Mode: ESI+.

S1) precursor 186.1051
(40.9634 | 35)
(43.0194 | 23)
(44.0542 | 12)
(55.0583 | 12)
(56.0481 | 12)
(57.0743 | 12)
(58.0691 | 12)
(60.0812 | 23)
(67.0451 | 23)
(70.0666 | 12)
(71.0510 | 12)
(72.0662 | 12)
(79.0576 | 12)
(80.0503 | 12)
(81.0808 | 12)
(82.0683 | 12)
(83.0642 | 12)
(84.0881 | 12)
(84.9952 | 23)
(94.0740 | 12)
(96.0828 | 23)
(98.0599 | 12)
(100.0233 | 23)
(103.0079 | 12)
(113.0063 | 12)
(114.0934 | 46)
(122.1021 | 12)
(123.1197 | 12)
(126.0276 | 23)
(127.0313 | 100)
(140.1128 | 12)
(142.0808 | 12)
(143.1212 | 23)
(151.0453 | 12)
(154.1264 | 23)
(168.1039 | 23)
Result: Tentative composition C8H16N3S+. May be an in-source fragment. Much of the strong signal is not assigned to this ion. It comes off at 5.1 min.

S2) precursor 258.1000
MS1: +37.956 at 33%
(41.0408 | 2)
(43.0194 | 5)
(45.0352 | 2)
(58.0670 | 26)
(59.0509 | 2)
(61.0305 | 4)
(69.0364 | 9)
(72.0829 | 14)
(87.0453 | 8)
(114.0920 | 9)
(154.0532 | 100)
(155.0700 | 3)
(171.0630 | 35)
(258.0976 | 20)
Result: Tentative composition C8H20NO6S+. It comes off at 5.2 min.
Peak assignments: m/z 154.0532 C4H12NO3S+; m/z 114.0920 C6H12NO+; m/z 87.0453 C4H7O2+; m/z 72.0829 C4H10N+; m/z 58.0670 C3H8N+; m/z 43.0194 C2H3O+
Ranked candidates for C8H20NO6S [M]+: C[N+](C)(CCS(=O)(=O)O)CC(O)C(O)CO (in silico) (0.15); something else (0.85)

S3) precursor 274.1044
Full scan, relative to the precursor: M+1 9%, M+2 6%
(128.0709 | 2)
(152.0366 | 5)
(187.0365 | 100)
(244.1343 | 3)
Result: Formula candidates: C8H21NO7P+ (72% of fragment height). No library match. It comes off at 5.2 min.

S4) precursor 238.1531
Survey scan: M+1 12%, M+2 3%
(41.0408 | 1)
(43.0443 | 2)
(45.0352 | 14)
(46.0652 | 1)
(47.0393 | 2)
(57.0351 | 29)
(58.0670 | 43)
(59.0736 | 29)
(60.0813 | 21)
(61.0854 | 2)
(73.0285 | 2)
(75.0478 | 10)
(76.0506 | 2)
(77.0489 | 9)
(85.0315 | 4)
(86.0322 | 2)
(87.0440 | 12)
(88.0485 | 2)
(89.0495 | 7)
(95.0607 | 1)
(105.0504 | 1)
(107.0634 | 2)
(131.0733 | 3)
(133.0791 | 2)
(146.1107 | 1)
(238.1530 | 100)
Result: By mass alone: 87.0440 C4H7O2+, 60.0813 C3H10N+, 58.0670 C3H8N+, 57.0351 C3H5O+, 45.0352 C2H5O+. Formula candidates: C12H20N3O2+ (68% of fragment height). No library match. It comes off at 5.2 min.

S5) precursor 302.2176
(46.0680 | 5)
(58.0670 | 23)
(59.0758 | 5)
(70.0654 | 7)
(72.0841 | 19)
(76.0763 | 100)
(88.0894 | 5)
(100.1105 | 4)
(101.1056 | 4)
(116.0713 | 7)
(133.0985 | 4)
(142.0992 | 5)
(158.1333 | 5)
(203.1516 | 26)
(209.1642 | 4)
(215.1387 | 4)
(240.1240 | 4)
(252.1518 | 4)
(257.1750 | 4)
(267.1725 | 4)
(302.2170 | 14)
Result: By mass alone: 116.0713 C5H10NO2+, 76.0763 C3H10NO+, 70.0654 C4H8N+, 58.0670 C3H8N+. No formula scored well. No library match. It comes off at 5.2 min.

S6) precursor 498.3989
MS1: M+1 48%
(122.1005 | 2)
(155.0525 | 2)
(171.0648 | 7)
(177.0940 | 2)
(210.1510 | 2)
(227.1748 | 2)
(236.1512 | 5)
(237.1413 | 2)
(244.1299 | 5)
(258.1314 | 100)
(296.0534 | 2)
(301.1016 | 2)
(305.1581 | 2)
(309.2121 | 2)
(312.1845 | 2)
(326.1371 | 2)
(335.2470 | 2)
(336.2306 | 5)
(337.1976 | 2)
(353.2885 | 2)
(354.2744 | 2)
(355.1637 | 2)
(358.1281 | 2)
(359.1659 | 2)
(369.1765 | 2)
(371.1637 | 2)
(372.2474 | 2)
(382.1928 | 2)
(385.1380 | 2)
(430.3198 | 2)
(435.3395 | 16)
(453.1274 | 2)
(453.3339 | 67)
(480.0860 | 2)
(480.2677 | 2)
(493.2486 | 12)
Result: No formula scored well. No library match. It comes off at 5.2 min.

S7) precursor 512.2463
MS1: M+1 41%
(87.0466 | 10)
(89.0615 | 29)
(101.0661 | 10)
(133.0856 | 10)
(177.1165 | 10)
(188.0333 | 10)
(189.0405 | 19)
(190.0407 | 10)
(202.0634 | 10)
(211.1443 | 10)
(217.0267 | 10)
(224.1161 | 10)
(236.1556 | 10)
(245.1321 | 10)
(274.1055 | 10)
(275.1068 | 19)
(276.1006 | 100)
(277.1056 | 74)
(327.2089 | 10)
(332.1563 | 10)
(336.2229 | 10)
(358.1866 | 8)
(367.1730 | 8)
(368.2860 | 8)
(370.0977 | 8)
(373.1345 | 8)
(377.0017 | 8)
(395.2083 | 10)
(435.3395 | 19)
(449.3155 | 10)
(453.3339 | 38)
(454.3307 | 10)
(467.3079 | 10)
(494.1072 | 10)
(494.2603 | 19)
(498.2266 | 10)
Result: Tentative composition C25H38NO10+. This spectrum alone may not be enough to confirm it. It comes off at 5.2 min.
Peak assignments: m/z 395.2083 C21H31O7+; m/z 336.2229 C19H30NO4+; m/z 332.1563 C11H26NO10+; m/z 277.1056 C22H13+; m/z 275.1068 C19H15O2+; m/z 245.1321 C19H17+; m/z 224.1161 C8H18NO6+; m/z 189.0405 C7H9O6+; m/z 133.0856 C6H13O3+; m/z 89.0615 C4H9O2+

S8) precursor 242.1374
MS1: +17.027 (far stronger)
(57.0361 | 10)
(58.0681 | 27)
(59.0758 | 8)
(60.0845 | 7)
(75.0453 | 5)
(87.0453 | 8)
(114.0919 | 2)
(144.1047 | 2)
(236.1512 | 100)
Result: Composition C12H20NO4+; not identified further. This ion alone may not settle the call. Much of the strong signal is not assigned to this ion. It comes off at 5.2 min.

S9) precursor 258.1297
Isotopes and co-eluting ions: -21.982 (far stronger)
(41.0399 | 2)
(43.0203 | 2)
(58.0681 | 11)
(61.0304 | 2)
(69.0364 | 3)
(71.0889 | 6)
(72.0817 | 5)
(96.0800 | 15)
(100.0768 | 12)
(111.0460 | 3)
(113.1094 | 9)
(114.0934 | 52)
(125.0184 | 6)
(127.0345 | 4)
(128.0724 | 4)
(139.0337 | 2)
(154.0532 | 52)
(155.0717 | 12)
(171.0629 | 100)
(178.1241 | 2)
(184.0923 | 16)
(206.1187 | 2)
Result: Precursor loses C6H10O5 to 96.0800. By mass alone: 114.0934 C6H12NO+, 113.1094 C6H13N2+, 72.0817 C4H10N+. No formula scored well. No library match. It comes off at 5.2 min.

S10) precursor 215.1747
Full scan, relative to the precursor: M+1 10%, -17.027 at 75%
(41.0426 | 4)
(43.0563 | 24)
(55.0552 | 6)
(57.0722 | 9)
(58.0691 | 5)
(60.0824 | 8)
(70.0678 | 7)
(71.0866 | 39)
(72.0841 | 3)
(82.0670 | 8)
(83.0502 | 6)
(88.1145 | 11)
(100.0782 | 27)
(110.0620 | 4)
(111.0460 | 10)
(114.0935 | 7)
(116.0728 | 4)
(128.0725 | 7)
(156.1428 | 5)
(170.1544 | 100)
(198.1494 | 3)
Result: Tentatively N'-pentylhexanediamide, CCCCCNC(=O)CCCCC(N)=O or a related isomer (C11H22N2O2, [M+H]+). Likely class: Fatty Acyls. It comes off at 5.2 min.
Peak assignments: m/z 170.1544 C10H20NO+; m/z 128.0725 C6H10NO2+; m/z 116.0728 C5H10NO2+; m/z 114.0935 C6H12NO+; m/z 111.0460 C6H7O2+; m/z 110.0620 C6H8NO+; m/z 83.0502 C5H7O+; m/z 82.0670 C5H8N+; m/z 71.0866 C5H11+; m/z 60.0824 C3H10N+; m/z 55.0552 C4H7+
Ranked candidates for C11H22N2O2 [M+H]+: N'-pentylhexanediamide, CCCCCNC(=O)CCCCC(N)=O (0.49); something else (0.51)

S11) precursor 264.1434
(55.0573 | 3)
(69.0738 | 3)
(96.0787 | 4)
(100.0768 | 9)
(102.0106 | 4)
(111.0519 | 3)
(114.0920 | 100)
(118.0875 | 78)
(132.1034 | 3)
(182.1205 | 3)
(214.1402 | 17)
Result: Precursor loses C6H10O4 to 118.0875. By mass alone: 118.0875 C5H12NO2+. Formula candidates: C11H22NO6+ (65% of fragment height). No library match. It comes off at 5.2 min.

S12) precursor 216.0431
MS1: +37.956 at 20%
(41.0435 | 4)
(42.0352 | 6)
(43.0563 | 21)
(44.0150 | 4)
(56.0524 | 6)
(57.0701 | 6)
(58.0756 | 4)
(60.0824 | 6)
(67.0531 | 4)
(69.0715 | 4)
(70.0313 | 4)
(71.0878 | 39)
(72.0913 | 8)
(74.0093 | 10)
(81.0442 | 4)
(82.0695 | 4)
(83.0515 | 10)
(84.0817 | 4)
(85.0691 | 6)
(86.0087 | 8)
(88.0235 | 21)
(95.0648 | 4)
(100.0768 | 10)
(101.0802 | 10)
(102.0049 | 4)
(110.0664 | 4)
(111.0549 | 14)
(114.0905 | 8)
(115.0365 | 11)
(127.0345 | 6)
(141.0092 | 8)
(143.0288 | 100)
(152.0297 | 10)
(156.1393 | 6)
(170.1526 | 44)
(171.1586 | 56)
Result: Precursor loses CH2O2 + H2O to 152.0297. By mass alone: 57.0701 C4H9+, 42.0352 C2H4N+. No formula scored well. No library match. It comes off at 5.2 min.

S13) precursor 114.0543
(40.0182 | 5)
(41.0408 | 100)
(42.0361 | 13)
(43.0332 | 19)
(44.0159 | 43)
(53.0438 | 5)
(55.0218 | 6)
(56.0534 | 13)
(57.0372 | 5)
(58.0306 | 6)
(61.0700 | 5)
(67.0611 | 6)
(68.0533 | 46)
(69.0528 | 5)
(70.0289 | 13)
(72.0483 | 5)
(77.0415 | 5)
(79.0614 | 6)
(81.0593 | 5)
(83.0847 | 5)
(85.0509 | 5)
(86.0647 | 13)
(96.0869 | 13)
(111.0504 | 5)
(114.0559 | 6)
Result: Tentative composition C5H8NO2+. May be an in-source fragment. Much of the strong signal is not assigned to this ion. It comes off at 5.2 min.

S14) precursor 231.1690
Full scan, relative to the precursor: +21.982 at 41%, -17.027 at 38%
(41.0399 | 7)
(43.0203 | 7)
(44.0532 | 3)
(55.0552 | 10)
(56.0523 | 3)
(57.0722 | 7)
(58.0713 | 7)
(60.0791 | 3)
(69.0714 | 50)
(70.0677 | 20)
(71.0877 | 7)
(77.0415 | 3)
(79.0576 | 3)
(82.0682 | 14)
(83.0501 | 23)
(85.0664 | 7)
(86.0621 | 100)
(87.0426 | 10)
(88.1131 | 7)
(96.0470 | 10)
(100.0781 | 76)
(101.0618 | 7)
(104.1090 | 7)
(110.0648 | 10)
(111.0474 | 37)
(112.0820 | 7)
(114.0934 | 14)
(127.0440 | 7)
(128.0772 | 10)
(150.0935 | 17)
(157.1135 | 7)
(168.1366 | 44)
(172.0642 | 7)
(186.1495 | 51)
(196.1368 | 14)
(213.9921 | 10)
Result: Tentative composition C11H23N2O3+. This spectrum alone may not be enough to confirm it. It comes off at 5.2 min.
Peak assignments: m/z 186.1495 C10H20NO2+; m/z 150.0935 C9H12NO+; m/z 114.0934 C6H12NO+; m/z 104.1090 C5H14NO+; m/z 101.0618 C5H9O2+; m/z 88.1131 C5H14N+; m/z 86.0621 C4H8NO+; m/z 85.0664 C5H9O+; m/z 83.0501 C5H7O+; m/z 69.0714 C5H9+; m/z 55.0552 C4H7+; m/z 41.0399 C3H5+

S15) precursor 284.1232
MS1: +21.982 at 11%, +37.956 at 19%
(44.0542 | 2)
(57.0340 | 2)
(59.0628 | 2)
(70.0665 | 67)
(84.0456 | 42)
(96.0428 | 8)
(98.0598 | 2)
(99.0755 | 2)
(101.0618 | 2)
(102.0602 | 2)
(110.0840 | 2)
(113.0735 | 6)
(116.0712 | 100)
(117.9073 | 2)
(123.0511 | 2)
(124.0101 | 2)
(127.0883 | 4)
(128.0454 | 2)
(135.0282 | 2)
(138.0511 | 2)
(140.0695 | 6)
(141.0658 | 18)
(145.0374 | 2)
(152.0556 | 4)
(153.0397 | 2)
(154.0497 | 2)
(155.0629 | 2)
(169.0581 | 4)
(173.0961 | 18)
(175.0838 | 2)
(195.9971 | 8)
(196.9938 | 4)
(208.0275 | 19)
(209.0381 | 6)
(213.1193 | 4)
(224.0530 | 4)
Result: C12H18N3O5+; most likely C12H17N3O5 as [M+H]+. No structure assigned. It comes off at 5.2 min.
Peak assignments: m/z 152.0556 C4H10NO5+; m/z 141.0658 C6H9N2O2+; m/z 127.0883 C6H11N2O+; m/z 116.0712 C5H10NO2+; m/z 84.0456 C4H6NO+; m/z 70.0665 C4H8N+
Ranked candidates: O=C1CCC(C(=O)NCC(=O)N2CCCC2C(=O)O)N1 as [M+H]+ (0.52); Glu-Gly-Pro, NC(CCC(=O)O)C(=O)NCC(=O)N1CCCC1C(=O)O as [M+H-H2O]+ (0.04); something else (0.44)

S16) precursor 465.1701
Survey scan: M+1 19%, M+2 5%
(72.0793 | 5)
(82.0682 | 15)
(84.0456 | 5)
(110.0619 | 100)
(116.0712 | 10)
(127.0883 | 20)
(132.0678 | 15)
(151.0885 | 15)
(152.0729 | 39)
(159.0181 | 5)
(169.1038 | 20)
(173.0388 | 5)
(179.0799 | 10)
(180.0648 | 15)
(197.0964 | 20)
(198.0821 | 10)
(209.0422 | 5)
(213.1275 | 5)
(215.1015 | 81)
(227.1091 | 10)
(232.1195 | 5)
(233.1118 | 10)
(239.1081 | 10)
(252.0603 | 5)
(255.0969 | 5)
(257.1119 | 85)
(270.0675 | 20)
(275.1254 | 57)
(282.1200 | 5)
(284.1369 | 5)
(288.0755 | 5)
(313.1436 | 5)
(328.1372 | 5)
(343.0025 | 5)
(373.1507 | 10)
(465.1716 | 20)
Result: By mass alone: 116.0712 C5H10NO2+, 84.0456 C4H6NO+. No formula scored well. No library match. It comes off at 5.2 min.

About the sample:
Source: Haliotis discus hannai
Instrument: ABI Sciex 5600 TripleTOF
Sample metadata: acclimation: 30 °C for 62 days; method: positive ion mode, HILIC; treatment: 31 °C acute heat for 3 hours; material: hepatopancreas; heat exposure: group H exposure to 31°C for 3hours; chromatography: HILIC; Acquity UPLC BEH Amide (100 x 2.1mm, 1.7µm)
Dataset: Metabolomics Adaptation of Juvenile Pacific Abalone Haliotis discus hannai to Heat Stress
